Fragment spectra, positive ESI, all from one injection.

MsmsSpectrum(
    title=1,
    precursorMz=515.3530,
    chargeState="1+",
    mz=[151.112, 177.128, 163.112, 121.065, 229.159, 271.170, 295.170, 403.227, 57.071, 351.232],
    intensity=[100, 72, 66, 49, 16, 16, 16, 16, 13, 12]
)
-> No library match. Formula candidates: C35H47O3+ (94% of fragment height). The first would be C35H46O3 as [M+H]+. Under C35H47O3+: assigned ions: 177.128 C12H17O+, 163.112 C11H15O+, 151.112 C10H15O+, 121.065 C8H9O+. Elutes at 6.8 min.

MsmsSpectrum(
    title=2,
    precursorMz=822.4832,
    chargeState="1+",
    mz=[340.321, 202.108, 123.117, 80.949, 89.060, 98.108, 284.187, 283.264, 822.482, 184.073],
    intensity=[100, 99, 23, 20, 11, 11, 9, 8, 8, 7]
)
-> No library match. Formula: undetermined. Small ions: 89.060 C4H9O2+. Elutes at 6.6 min.

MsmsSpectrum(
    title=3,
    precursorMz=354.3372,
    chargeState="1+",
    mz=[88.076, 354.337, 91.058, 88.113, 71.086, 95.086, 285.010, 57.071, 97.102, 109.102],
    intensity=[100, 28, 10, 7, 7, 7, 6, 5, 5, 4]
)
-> Peaks explained: 88.113 C5H14N+, 88.076 C4H10NO+, 71.086 C5H11+. Ion C22H44NO2+, likely [M+H]+ of C22H43NO2; structure open. (p = 0.88). Elutes at 6.6 min.
Possible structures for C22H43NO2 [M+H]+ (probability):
  1-morpholin-4-yloctadecan-1-one, CCCCCCCCCCCCCCCCCC(=O)N1CCOCC1: 27%
  not listed: 73%

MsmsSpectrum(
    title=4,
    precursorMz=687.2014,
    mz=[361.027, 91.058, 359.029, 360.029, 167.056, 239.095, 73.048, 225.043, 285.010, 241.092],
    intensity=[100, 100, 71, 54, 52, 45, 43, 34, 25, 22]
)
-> Reads as siloxane background ion. A better scan would help confirm this. (p = 0.93). Elutes at 8.4 min.

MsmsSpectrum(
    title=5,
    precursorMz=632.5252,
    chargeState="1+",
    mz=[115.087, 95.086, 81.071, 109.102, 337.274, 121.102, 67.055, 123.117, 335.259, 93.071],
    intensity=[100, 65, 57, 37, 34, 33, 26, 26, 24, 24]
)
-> Main product ions: 109.102 C8H13+, 95.086 C7H11+, 81.071 C6H9+. The ion is C39H70NO5+. (p = 1.00). Elutes at 8.0 min.

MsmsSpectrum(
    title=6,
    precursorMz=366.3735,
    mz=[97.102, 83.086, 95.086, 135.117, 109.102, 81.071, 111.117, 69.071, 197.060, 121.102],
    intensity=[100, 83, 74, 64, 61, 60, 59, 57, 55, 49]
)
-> Fragment formulas: 97.102 C7H13+, 95.086 C7H11+, 83.086 C6H11+. Ion C24H48NO+, likely [M+H]+ of C24H47NO; structure open. Class: Fatty Acyls. (p = 0.93). Elutes at 5.7 min.

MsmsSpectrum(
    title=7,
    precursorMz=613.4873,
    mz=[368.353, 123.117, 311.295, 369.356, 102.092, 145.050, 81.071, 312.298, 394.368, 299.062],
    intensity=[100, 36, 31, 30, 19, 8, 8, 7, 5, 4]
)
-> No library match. Formula: undetermined. Small ions: 102.092 C5H12NO+, 81.071 C6H9+. Elutes at 7.2 min.

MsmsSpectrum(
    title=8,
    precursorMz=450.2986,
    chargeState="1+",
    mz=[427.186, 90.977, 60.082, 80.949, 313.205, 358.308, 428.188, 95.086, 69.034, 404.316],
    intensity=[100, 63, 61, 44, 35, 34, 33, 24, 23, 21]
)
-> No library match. Formula: undetermined. Small ions: 95.086 C7H11+, 69.034 C4H5O+, 60.082 C3H10N+. Elutes at 6.2 min.

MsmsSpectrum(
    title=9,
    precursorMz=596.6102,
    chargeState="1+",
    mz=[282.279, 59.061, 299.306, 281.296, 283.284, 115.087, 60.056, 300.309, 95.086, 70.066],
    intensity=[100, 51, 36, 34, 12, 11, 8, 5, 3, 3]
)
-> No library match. Formula: undetermined. Small ions: 115.087 C5H11N2O+, 59.061 C2H7N2+. Elutes at 8.5 min.

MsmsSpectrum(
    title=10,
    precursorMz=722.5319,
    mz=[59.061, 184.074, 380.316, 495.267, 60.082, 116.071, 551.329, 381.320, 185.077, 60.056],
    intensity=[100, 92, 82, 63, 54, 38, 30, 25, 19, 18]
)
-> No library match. Formula: undetermined. Small ions: 116.071 C5H10NO2+, 60.082 C3H10N+, 59.061 C2H7N2+. Elutes at 8.2 min.

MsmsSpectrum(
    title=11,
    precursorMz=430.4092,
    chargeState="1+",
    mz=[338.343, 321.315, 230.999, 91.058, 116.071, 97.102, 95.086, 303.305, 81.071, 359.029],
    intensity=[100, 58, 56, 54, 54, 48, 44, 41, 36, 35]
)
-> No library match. Formula: undetermined. Small ions: 116.071 C5H10NO2+, 97.102 C7H13+, 95.086 C7H11+. Elutes at 7.8 min.

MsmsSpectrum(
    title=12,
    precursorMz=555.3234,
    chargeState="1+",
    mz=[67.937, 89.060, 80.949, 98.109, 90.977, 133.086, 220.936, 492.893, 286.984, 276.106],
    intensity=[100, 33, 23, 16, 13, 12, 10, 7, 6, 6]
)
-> Ion formula probably C35H48KO3+. This ion alone may not settle the call. Much of the strong signal is not assigned to this ion. Elutes at 6.1 min.

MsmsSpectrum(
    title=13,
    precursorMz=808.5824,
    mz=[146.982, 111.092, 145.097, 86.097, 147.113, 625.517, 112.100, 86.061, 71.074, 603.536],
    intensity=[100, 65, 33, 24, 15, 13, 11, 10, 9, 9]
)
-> Ion formula probably C44H84NNaO8P+. This spectrum alone may not be enough to confirm it. (p = 0.54). Elutes at 8.3 min.

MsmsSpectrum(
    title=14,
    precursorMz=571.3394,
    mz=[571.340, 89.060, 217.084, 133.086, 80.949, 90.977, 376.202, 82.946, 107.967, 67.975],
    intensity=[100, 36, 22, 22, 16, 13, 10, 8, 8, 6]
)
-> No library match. Formula: undetermined. Small ions: 89.060 C4H9O2+. Commonly read as 89.060 (polyethylene glycol unit), though other structures fit. Elutes at 6.0 min.

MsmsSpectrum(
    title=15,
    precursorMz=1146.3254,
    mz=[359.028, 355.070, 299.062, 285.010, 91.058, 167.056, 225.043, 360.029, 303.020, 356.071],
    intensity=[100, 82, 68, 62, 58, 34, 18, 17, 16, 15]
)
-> Reads as siloxane background ion. (p = 0.95). Elutes at 8.3 min.

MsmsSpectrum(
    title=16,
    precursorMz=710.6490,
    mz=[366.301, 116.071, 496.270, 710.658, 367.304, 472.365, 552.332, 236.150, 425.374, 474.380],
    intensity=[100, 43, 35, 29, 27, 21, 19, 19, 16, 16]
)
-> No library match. Formula: undetermined. Small ions: 116.071 C5H10NO2+. Elutes at 8.4 min.

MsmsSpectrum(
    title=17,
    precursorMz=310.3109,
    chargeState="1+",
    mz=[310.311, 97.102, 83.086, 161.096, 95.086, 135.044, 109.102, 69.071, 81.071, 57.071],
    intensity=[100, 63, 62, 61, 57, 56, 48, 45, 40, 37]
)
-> Assigned ions: 97.102 C7H13+, 95.086 C7H11+, 83.086 C6H11+. The ion is C20H40NO+. (p = 0.96). Elutes at 5.9 min.

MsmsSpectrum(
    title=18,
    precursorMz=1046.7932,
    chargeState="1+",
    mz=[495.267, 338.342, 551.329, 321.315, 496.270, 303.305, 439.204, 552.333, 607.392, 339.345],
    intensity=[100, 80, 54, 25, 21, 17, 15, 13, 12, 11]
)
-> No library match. Formula: undetermined. Elutes at 8.3 min.

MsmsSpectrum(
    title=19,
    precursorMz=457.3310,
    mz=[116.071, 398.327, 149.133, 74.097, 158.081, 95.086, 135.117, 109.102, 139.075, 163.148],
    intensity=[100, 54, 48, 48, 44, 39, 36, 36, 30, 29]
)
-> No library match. Formula: undetermined. Small ions: 149.133 C11H17+, 116.071 C5H10NO2+, 74.097 C4H12N+. Elutes at 6.1 min.

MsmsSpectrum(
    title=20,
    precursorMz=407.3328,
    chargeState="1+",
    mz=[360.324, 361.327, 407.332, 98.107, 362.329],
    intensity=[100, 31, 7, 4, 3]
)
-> The ion is C23H45NNaO3+. What was isolated is the M+1 isotope of that ion. (p = 0.90). Elutes at 6.3 min.

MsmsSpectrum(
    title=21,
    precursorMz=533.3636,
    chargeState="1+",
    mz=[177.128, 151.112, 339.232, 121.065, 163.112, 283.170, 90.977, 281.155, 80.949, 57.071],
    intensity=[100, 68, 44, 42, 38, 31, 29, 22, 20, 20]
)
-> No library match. Formula: undetermined. Small ions: 151.112 C10H15O+, 121.065 C8H9O+, 57.071 C4H9+. Elutes at 6.8 min.

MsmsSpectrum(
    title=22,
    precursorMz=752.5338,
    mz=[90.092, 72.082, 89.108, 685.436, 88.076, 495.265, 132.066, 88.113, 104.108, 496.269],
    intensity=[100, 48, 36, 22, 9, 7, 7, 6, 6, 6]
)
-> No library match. Formula: undetermined. Small ions: 90.092 C4H12NO+, 89.108 C4H13N2+, 72.082 C4H10N+. Elutes at 8.3 min.

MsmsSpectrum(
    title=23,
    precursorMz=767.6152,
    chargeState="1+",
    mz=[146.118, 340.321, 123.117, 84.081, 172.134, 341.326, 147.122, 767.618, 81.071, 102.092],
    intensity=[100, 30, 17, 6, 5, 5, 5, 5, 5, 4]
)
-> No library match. Formula: undetermined. Small ions: 172.134 C9H18NO2+, 84.081 C5H10N+. Elutes at 6.0 min.

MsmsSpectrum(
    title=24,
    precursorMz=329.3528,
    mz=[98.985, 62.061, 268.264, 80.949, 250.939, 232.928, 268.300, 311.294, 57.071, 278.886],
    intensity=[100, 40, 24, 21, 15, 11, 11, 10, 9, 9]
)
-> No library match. Formula: undetermined. Small ions: 62.061 C2H8NO+, 57.071 C4H9+. Elutes at 6.0 min.

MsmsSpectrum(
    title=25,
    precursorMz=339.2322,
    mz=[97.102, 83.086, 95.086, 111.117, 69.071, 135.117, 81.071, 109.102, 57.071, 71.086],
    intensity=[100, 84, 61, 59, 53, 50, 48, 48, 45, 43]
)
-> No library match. Formula: undetermined. Small ions: 97.102 C7H13+, 95.086 C7H11+, 83.086 C6H11+. Elutes at 6.8 min.

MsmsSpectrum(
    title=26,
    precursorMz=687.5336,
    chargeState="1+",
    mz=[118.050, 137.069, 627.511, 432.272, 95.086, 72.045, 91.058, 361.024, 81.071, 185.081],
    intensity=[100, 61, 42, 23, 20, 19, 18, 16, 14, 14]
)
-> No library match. Formula: undetermined. Small ions: 118.050 C4H8NO3+, 95.086 C7H11+, 72.045 C3H6NO+. Elutes at 8.4 min.

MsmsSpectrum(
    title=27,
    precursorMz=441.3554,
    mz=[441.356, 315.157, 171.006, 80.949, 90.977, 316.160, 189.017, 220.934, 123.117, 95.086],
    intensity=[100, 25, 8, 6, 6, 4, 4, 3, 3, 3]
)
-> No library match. Formula: undetermined. Small ions: 95.086 C7H11+. Elutes at 6.8 min.

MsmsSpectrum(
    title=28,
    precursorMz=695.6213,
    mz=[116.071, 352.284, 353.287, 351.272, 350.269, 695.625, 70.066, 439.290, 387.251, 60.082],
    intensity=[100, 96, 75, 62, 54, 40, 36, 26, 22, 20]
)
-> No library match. Formula: undetermined. Small ions: 116.071 C5H10NO2+, 70.066 C4H8N+, 60.082 C3H10N+. Commonly read as 70.066 (proline immonium), though other structures fit. Elutes at 8.0 min.

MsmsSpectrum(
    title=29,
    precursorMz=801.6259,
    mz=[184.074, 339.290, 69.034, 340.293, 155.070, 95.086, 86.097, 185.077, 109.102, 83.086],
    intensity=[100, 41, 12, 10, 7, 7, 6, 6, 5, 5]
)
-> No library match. Formula: undetermined. Small ions: 95.086 C7H11+, 86.097 C5H12N+, 69.034 C4H5O+. Elutes at 8.5 min.

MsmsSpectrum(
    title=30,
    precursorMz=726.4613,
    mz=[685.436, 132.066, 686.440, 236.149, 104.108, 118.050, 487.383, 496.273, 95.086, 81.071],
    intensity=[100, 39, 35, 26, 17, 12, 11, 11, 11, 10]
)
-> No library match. Formula: undetermined. Small ions: 132.066 C5H10NO3+, 118.050 C4H8NO3+, 104.108 C5H14NO+. Commonly read as 104.108 (choline), though other structures fit. Elutes at 8.3 min.

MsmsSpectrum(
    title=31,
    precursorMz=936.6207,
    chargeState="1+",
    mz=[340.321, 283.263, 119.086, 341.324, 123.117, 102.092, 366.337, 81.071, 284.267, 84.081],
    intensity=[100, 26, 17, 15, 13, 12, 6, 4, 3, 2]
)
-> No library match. Formula: undetermined. Small ions: 119.086 C9H11+, 102.092 C5H12NO+. Elutes at 7.5 min.

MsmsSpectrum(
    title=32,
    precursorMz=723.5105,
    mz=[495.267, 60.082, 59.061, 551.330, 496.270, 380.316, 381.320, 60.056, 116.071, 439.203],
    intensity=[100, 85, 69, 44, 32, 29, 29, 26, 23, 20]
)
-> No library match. Formula: undetermined. Small ions: 116.071 C5H10NO2+, 60.082 C3H10N+, 59.061 C2H7N2+. Elutes at 8.2 min.

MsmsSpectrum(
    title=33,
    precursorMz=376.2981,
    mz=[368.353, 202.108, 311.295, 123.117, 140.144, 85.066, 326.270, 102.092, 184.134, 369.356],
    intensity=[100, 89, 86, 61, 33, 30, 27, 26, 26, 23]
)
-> The ion is C22H43KNO+. This ion alone may not settle the call. Much of the strong signal is not assigned to this ion. Elutes at 7.0 min.

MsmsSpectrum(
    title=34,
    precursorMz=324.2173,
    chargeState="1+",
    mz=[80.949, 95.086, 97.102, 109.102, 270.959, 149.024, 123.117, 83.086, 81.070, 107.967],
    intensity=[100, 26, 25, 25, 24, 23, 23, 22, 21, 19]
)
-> Assigned ions: 149.024 C8H5O3+, 109.102 C8H13+, 97.102 C7H13+, 95.086 C7H11+. Ion formula probably C18H30NO4+. (p = 0.60). Elutes at 7.6 min.

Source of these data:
Organism: Mus musculus
Acquired on: Q Exactive Plus
Sample metadata: material: cells; strain: Neuro-2a; treatment: imidacloprid
Study: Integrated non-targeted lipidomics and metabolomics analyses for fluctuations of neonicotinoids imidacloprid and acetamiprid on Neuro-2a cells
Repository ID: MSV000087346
